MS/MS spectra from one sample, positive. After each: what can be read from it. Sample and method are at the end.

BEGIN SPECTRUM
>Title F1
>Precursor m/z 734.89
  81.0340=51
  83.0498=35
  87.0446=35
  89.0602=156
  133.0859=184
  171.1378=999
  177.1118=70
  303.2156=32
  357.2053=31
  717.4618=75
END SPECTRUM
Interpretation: Low-mass fragments fit 89.0602 C4H9O2+, 81.0340 C5H5O+. Often a marker: 89.0602 (polyethylene glycol unit); isomers are possible. Retention time: 5.9 min.

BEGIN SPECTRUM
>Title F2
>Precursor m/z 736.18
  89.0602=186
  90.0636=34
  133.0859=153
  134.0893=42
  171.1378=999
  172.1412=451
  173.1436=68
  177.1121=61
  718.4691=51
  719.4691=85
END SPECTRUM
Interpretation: Low-mass fragments fit 89.0602 C4H9O2+. Often a marker: 89.0602 (polyethylene glycol unit); isomers are possible. Retention time: 5.6 min.

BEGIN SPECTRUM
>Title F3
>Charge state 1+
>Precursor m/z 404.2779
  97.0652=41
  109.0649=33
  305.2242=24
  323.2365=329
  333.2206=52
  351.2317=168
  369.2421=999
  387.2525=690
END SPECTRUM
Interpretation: No confident match or formula. Retention time: 5.5 min.

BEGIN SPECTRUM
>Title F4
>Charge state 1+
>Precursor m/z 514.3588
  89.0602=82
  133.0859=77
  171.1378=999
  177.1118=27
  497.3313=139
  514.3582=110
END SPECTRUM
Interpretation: Low-mass fragments fit 89.0602 C4H9O2+. Retention time: 6.0 min.

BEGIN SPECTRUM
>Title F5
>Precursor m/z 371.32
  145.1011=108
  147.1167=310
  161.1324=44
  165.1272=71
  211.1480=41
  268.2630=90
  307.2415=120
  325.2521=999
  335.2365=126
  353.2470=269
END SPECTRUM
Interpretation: Low-mass fragments fit 147.1167 C11H15+, 145.1011 C11H13+. Retention time: 5.9 min.

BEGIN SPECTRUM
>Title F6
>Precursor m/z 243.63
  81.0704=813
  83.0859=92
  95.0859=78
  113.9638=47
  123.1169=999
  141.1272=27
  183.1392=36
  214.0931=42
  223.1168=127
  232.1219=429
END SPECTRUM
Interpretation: No annotation. Retention time: 5.9 min.

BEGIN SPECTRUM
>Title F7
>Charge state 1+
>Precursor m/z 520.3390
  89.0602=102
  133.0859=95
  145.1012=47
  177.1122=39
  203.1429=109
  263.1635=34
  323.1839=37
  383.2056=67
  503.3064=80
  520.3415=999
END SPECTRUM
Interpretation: Low-mass fragments fit 145.1012 C11H13+, 89.0602 C4H9O2+. Often a marker: 89.0602 (polyethylene glycol unit); isomers are possible. Retention time: 5.5 min.

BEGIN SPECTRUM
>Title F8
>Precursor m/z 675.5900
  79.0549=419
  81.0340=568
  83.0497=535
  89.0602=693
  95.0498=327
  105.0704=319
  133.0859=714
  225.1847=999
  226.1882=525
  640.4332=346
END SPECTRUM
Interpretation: Low-mass fragments fit 89.0602 C4H9O2+, 83.0497 C5H7O+, 81.0340 C5H5O+. Often a marker: 89.0602 (polyethylene glycol unit); isomers are possible. Retention time: 5.3 min.

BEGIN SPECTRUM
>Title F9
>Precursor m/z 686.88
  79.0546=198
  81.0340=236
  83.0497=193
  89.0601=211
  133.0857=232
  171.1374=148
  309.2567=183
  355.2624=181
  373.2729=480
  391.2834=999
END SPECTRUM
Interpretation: Low-mass fragments fit 89.0601 C4H9O2+, 81.0340 C5H5O+, 79.0546 C6H7+. Often a marker: 89.0601 (polyethylene glycol unit); isomers are possible. Retention time: 5.8 min.

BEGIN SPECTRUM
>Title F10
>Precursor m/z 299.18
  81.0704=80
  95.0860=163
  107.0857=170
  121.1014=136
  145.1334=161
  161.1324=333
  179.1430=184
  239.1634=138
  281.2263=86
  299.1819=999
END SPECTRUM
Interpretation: Low-mass fragments fit 161.1324 C12H17+, 107.0857 C8H11+, 95.0860 C7H11+. Retention time: 5.6 min.

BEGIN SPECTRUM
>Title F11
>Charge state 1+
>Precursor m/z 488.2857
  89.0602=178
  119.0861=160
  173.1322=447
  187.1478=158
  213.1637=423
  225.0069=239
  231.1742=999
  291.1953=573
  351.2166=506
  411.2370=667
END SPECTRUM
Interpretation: Low-mass fragments fit 173.1322 C13H17+, 119.0861 C9H11+, 89.0602 C4H9O2+. Often a marker: 89.0602 (polyethylene glycol unit); isomers are possible. Retention time: 6.0 min.

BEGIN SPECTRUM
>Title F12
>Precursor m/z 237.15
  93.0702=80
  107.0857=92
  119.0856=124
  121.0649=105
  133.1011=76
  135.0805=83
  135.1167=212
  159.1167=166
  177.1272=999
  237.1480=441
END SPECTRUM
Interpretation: Low-mass fragments fit 159.1167 C12H15+, 135.1167 C10H15+, 119.0856 C9H11+. Retention time: 5.3 min.

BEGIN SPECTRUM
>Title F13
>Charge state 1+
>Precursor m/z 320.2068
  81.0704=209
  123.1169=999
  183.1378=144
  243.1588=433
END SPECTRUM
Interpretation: Low-mass fragments fit 123.1169 C9H15+, 81.0704 C6H9+. Retention time: 5.8 min.

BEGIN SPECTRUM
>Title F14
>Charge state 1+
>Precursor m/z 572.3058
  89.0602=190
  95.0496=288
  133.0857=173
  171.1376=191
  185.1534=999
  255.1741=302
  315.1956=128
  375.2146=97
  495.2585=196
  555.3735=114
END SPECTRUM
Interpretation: Low-mass fragments fit 95.0496 C6H7O+, 89.0602 C4H9O2+. Often a marker: 89.0602 (polyethylene glycol unit); isomers are possible. Retention time: 6.0 min.

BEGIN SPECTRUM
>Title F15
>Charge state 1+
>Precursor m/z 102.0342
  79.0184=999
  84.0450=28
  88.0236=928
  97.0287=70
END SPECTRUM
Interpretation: Not annotated. Retention time: 5.2 min.

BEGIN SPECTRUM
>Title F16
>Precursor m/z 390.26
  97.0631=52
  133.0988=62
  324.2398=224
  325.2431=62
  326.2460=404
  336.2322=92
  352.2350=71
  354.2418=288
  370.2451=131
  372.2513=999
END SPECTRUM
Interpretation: No confident match or formula. Retention time: 5.4 min.

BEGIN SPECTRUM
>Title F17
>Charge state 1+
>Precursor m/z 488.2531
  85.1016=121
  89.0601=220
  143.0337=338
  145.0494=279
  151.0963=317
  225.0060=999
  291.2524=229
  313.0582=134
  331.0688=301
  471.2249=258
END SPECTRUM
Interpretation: Low-mass fragments fit 89.0601 C4H9O2+, 85.1016 C6H13+. Often a marker: 89.0601 (polyethylene glycol unit); isomers are possible. Retention time: 5.8 min.

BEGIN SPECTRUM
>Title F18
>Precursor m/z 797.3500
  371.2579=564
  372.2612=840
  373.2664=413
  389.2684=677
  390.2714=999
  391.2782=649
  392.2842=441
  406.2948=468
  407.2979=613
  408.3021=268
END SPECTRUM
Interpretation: No annotation. Retention time: 5.9 min.

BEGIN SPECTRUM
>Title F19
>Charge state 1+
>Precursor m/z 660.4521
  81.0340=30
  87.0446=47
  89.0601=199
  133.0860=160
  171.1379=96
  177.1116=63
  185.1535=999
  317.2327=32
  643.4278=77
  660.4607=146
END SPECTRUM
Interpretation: Low-mass fragments fit 171.1379 C10H19O2+, 89.0601 C4H9O2+. Often a marker: 89.0601 (polyethylene glycol unit); isomers are possible. Retention time: 6.0 min.

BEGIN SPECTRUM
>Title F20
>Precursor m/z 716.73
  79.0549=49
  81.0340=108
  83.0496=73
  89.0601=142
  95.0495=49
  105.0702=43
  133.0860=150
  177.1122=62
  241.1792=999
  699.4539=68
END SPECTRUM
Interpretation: Low-mass fragments fit 89.0601 C4H9O2+, 83.0496 C5H7O+, 81.0340 C5H5O+. Retention time: 5.5 min.

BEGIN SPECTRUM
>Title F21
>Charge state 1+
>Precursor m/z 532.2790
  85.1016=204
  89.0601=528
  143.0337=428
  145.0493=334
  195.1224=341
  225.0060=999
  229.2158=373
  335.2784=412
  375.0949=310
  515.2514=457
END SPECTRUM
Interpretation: Low-mass fragments fit 89.0601 C4H9O2+, 85.1016 C6H13+. Often a marker: 89.0601 (polyethylene glycol unit); isomers are possible. Retention time: 5.8 min.

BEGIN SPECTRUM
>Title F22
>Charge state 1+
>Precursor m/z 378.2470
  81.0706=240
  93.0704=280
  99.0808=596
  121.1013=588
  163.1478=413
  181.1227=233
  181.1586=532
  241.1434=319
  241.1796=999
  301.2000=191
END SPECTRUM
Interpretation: Low-mass fragments fit 163.1478 C12H19+, 121.1013 C9H13+, 99.0808 C6H11O+. Retention time: 5.2 min.

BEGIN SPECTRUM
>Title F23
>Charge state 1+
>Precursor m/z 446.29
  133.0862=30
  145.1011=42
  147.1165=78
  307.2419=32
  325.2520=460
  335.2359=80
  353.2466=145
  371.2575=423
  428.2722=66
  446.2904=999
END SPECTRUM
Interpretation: Low-mass fragments fit 147.1165 C11H15+, 145.1011 C11H13+. Retention time: 5.2 min.

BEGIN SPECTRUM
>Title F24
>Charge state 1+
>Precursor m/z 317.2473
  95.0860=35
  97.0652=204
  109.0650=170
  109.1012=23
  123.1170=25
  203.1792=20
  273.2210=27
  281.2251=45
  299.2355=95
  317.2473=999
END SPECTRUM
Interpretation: Low-mass fragments fit 109.0650 C7H9O+, 97.0652 C6H9O+, 95.0860 C7H11+. Retention time: 6.0 min.

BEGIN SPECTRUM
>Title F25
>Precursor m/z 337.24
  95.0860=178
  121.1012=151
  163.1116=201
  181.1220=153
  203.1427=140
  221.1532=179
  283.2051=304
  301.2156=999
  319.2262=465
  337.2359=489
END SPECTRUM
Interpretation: Low-mass fragments fit 121.1012 C9H13+, 95.0860 C7H11+. Retention time: 5.3 min.

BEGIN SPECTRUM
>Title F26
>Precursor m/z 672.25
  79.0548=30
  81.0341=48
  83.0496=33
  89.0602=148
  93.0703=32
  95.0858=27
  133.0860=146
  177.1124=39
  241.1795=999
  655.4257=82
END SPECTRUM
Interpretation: Low-mass fragments fit 89.0602 C4H9O2+. Retention time: 5.5 min.

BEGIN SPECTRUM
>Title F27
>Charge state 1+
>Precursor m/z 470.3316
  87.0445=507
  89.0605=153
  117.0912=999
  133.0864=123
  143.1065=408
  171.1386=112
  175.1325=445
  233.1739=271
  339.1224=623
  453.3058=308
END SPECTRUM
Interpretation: Low-mass fragments fit 143.1065 C8H15O2+, 117.0912 C6H13O2+, 87.0445 C4H7O2+. Retention time: 5.4 min.

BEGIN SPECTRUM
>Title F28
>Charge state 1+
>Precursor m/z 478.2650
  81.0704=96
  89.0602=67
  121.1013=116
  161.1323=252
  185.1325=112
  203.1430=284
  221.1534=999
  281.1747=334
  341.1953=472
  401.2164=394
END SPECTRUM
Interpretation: Low-mass fragments fit 161.1323 C12H17+, 121.1013 C9H13+, 81.0704 C6H9+. Retention time: 5.4 min.

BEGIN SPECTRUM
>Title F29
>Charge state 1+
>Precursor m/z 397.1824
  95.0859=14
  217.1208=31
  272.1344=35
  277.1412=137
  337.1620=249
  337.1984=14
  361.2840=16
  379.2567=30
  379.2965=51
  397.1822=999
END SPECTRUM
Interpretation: Low-mass fragments fit 95.0859 C7H11+. Retention time: 5.2 min.

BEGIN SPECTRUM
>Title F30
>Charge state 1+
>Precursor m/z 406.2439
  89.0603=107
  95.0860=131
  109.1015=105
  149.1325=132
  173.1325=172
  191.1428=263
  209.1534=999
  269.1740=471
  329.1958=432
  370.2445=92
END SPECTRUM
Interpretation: Low-mass fragments fit 173.1325 C13H17+, 149.1325 C11H17+, 95.0860 C7H11+. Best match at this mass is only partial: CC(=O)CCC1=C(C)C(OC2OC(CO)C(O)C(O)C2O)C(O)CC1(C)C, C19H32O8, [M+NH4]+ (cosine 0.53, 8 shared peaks). Retention time: 5.3 min.

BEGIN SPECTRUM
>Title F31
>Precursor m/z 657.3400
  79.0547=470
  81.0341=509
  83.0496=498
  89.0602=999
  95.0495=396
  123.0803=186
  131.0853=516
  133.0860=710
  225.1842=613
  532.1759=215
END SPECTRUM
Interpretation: Low-mass fragments fit 131.0853 C10H11+, 89.0602 C4H9O2+, 81.0341 C5H5O+. Often a marker: 89.0602 (polyethylene glycol unit); isomers are possible. Retention time: 5.5 min.

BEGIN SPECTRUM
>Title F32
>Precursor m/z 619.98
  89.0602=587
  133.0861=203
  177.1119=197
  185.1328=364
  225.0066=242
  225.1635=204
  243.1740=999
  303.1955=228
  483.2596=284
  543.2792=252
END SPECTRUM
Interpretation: Low-mass fragments fit 89.0602 C4H9O2+. Often a marker: 89.0602 (polyethylene glycol unit); isomers are possible. Retention time: 5.8 min.

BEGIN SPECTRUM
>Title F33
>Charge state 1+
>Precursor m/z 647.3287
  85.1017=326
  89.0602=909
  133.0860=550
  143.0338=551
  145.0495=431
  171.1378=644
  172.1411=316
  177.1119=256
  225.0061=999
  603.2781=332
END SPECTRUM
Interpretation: Low-mass fragments fit 89.0602 C4H9O2+, 85.1017 C6H13+. Often a marker: 89.0602 (polyethylene glycol unit); isomers are possible. Retention time: 5.9 min.

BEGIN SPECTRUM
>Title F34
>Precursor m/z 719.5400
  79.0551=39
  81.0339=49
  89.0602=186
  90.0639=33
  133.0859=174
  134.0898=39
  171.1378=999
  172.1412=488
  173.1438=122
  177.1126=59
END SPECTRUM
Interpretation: Low-mass fragments fit 89.0602 C4H9O2+. Often a marker: 89.0602 (polyethylene glycol unit); isomers are possible. Retention time: 5.6 min.

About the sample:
Source: Homo sapiens
Instrument: Q Exactive
Method: Q Exactive
Material: feces
Study: AMG SeedGrant
Tags: fecal, American gut, uk gut
